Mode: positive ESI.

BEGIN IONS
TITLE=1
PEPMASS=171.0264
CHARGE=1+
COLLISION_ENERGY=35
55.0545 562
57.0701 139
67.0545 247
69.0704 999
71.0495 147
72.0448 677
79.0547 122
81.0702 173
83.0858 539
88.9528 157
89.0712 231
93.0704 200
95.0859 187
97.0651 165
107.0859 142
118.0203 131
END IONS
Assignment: Fragments with one fitting formula: 71.0495 C4H7O+. The spectrum may be mixed. Retention time: 1.5 min.

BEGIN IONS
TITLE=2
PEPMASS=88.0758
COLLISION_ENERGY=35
63.0107 76
64.2016 73
65.1526 63
70.0654 320 C4H8N+ loss of H2O
88.0762 999 precursor
END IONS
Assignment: Likely formula C4H9NO ([M+H]+, ion C4H10NO+). This scan alone may not settle the call. Confidence 0.71. Retention time: 1.5 min.
Chance of each structure for C4H9NO [M+H]+: 2-(1-Aziridinyl)ethanol, OCCN1CC1, p=24%; 2-aminobut-3-en-2-ol, C=CC(C)(N)O, p=6%; 1-(aziridin-1-yl)ethanol, CC(O)N1CC1, p=4%; other, p=66%

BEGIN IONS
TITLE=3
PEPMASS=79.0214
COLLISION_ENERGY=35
50.7213 15
51.7752 16
55.5266 16
61.0110 186 C2H5S+ loss of H2O
62.0187 54
62.8075 13
62.9902 33
63.9981 999
79.0217 694 precursor
END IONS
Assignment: [M+H]+ of C2H6OS: Dimethyl sulfoxide, C[S+](C)[O-]. Confidence 0.90. Retention time: 1.5 min.
Chance of each structure for C2H6OS [M+H]+: Dimethyl sulfoxide, C[S+](C)[O-], p=90%; other, p=10%

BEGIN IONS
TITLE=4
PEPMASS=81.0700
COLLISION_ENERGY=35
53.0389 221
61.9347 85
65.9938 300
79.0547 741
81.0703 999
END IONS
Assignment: Composition C6H9+; not identified further. This scan alone may not settle the call. Retention time: 1.5 min.

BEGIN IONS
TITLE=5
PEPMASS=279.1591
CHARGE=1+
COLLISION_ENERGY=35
57.0703 110 C4H9+
59.0495 22
103.0758 16
121.0290 29
149.0240 999 C8H5O3+
201.0470 32
211.1470 14
213.8744 13
215.9017 14
219.0578 55
252.1133 13
259.7599 14
END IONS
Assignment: [M+H]+ of C16H22O4; probably Dibutyl phthalate, CCCCOC(=O)c1ccccc1C(=O)OCCCC or a near isomer. Class: Benzene and substituted derivatives. Confidence 0.82. Retention time: 1.5 min.
Chance of each structure for C16H22O4 [M+H]+: Dibutyl phthalate, CCCCOC(=O)c1ccccc1C(=O)OCCCC, p=82%; Diisobutyl phthalate, CC(C)COC(=O)c1ccccc1C(=O)OCC(C)C, p=6%; other, p=12%

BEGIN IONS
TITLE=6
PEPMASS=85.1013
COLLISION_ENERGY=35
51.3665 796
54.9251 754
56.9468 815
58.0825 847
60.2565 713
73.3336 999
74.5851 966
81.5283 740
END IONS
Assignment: Best ion formula, uncertain: C6H13+. Some main peaks are unassigned, so the spectrum may be mixed. The spectrum may be mixed. Retention time: 1.5 min.

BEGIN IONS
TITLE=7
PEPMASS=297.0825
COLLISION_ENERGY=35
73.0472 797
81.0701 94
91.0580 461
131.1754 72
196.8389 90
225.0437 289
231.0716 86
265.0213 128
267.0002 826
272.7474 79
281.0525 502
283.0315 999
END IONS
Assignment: Reads as iron adduct ion (FeC10H25O4S+). Confidence 0.68. Retention time: 1.6 min.

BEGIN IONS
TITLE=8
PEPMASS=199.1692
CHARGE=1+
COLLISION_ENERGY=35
55.0546 177 C4H7+
57.0701 54 C4H9+
67.0546 36
69.0703 999 C5H9+
71.0494 24
71.0858 21
74.0967 49
79.0547 20
81.0700 23
83.0857 56 C6H11+
95.0858 22
97.1017 21
98.0022 20
111.1173 271 C8H15+ loss of C4H8O2
168.9751 30
174.9850 21
181.0979 25
184.9710 19
END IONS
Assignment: Likely formula C12H22O2 ([M+H]+, ion C12H23O2+). Confidence 0.87. Retention time: 1.6 min.

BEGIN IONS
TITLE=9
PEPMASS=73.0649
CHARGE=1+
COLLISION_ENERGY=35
52.3399 100
53.7460 112
55.0546 999 C4H7+ loss of H2O
56.1668 106
64.6411 111
69.9600 121
73.0652 704 precursor
END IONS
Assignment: Composition C4H9O+; not identified further. This scan alone may not settle the call. Confidence 0.97. Retention time: 1.6 min.
Chance of each structure for C4H8O [M+H]+: 2-methylpropanal, CC(C)C=O, p=13%; Butanone, CCC(C)=O, p=7%; Butanal, CCCC=O, p=4%; other, p=76%

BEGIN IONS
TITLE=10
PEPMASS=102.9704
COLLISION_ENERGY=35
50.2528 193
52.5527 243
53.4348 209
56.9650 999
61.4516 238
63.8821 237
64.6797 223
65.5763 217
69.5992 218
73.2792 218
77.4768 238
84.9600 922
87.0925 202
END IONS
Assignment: Likely inorganic or metal-containing ion. Confidence 0.80. Retention time: 1.6 min.

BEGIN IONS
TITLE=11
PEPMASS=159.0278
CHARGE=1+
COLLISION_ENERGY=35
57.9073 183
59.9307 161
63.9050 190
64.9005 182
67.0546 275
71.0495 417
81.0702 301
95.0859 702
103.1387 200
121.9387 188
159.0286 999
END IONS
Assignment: Composition C5H4N4NaO+; not identified further. Another ion of the same compound would help confirm this. Some main peaks are unassigned, so the spectrum may be mixed. Retention time: 1.6 min.

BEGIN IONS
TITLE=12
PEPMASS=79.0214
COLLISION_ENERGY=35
57.1505 20
58.1680 17
58.2464 18
61.0110 218 C2H5S+ loss of H2O
62.0188 42
62.9902 41 CH3OS+ loss of CH4
63.9982 999
67.8204 20
68.4582 17
74.7725 18
79.0217 831 precursor
END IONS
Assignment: [M+H]+ of C2H6OS: Dimethyl sulfoxide, C[S+](C)[O-]. Confidence 0.90. Retention time: 1.6 min.
Chance of each structure for C2H6OS [M+H]+: Dimethyl sulfoxide, C[S+](C)[O-], p=90%; other, p=10%

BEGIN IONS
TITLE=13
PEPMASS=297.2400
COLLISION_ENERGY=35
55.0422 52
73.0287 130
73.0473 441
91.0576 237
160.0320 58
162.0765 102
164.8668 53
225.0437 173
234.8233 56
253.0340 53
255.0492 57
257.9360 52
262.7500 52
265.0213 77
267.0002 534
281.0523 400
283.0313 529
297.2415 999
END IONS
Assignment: Composition C16H34NaO3+; not identified further. Another ion of the same compound would help confirm this. Some main peaks are unassigned, so the spectrum may be mixed. The spectrum may be mixed. Retention time: 1.6 min.

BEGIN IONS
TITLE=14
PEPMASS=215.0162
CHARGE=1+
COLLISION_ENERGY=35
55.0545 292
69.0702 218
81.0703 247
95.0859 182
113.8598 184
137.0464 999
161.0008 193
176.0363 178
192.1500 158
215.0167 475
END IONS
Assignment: Best ion formula, uncertain: C6H8NaO7+. Another ion of the same compound would help confirm this. Some main peaks are unassigned, so the spectrum may be mixed. Retention time: 1.6 min.

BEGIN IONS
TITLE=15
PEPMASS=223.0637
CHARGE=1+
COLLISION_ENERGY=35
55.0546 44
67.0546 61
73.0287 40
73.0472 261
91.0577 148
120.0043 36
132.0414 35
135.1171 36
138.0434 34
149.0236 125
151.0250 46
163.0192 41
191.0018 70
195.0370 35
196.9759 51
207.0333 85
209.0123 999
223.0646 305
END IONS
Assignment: Likely metal adduct ion. Confidence 0.55. Retention time: 1.6 min.

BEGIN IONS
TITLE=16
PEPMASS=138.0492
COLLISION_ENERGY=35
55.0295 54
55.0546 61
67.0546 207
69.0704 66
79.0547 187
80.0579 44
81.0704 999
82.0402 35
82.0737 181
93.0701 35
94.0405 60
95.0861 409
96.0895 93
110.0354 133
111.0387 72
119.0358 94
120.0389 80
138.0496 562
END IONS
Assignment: Composition C5H5N4O+; not identified further. The selected precursor is its M+1 isotope peak. Retention time: 1.7 min.

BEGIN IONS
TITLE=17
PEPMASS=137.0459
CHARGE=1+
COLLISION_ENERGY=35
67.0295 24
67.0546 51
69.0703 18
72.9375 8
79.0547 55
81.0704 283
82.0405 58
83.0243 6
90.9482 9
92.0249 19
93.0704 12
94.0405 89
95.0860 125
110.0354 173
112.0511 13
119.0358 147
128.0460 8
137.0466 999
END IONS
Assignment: [M+H]+ of C5H4N4O; best candidate, uncertain: Hypoxanthine, Oc1ncnc2nc[nH]c12. Retention time: 1.7 min.

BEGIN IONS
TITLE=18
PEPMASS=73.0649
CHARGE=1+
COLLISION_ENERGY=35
55.0546 999 C4H7+ loss of H2O
63.5689 132
64.1598 158
68.7213 160
73.0652 661 precursor
END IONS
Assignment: Composition C4H9O+; not identified further. This scan alone may not settle the call. Confidence 0.98. Retention time: 1.7 min.
Chance of each structure for C4H8O [M+H]+: 2-methylpropanal, CC(C)C=O, p=10%; Butanone, CCC(C)=O, p=5%; other, p=85%

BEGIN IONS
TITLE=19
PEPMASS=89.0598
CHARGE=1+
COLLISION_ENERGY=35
61.0288 999 C2H5O2+ loss of C2H4
70.0653 21
72.0811 29
89.0601 27 precursor
END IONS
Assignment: [M+H]+ of C4H8O2; a weak lead is Ethyl acetate, CCOC(C)=O or something close to it. Confidence 0.51. Retention time: 1.7 min.
Chance of each structure for C4H8O2 [M+H]+: Ethyl acetate, CCOC(C)=O, p=48%; other, p=52%

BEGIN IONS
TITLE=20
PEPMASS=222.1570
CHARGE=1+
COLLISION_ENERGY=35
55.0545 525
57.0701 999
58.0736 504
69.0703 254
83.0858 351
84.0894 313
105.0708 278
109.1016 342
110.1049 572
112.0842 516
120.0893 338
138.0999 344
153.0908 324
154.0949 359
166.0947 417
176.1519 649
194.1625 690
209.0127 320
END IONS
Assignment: Composition C14H21O2+; not identified further. The selected precursor is its M+1 isotope peak. Retention time: 1.7 min.

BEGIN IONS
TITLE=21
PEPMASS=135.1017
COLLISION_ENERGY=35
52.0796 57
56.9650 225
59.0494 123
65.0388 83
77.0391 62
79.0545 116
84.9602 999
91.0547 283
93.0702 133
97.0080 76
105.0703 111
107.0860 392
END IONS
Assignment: Best ion formula, uncertain: C6H15O3+. Some main peaks are unassigned, so the spectrum may be mixed. The spectrum may be mixed. Retention time: 1.7 min.

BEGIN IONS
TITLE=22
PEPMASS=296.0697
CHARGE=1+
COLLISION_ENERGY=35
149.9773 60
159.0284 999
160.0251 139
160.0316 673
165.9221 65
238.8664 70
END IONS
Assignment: Best ion formula, uncertain: C10H8N8NaO2+. The selected precursor is its M+1 isotope peak. Confidence 0.84. Retention time: 1.7 min.

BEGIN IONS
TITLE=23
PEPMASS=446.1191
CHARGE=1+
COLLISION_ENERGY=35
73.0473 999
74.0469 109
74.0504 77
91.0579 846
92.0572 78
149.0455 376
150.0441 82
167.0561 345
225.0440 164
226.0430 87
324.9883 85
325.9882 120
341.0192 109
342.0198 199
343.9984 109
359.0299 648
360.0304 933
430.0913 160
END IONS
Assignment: Likely siloxane background ion. Confidence 0.95. Retention time: 1.7 min.

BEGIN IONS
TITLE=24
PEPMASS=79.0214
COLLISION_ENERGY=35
53.2868 23
55.0713 20
55.3547 25
55.4962 21
56.3279 24
59.6085 20
61.0110 237 C2H5S+ loss of H2O
61.7685 19
61.9837 19
62.0187 71
62.9903 32
63.9638 21
63.9981 999
69.5127 22
71.1544 19
79.0217 742 precursor
END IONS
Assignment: [M+H]+ of C2H6OS, probably Dimethyl sulfoxide, C[S+](C)[O-]. This scan alone may not settle the call. Confidence 0.84. Retention time: 1.7 min.
Chance of each structure for C2H6OS [M+H]+: Dimethyl sulfoxide, C[S+](C)[O-], p=84%; other, p=16%

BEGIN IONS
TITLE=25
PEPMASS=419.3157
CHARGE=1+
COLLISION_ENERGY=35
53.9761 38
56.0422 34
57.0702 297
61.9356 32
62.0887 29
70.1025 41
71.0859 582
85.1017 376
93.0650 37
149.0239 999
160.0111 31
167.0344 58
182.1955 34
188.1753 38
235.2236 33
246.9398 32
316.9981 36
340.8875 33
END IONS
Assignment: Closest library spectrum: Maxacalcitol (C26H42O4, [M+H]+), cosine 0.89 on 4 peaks; too weak to name it. Tentative formulas, best first: C26H43O4+ (55% of fragment height). The first would be C26H42O4 as [M+H]+. If C26H43O4+: assigned ions: 167.0344 C8H7O4+, 149.0239 C8H5O3+, 85.1017 C6H13+, 71.0859 C5H11+, 57.0702 C4H9+. Retention time: 1.8 min.

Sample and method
Sample origin: Vibrio cholerae
Acquired on: Thermo Fusion Orbitrap
Run details: method: rp pos; material: bacterial cells; strain: N16961 background
Dataset: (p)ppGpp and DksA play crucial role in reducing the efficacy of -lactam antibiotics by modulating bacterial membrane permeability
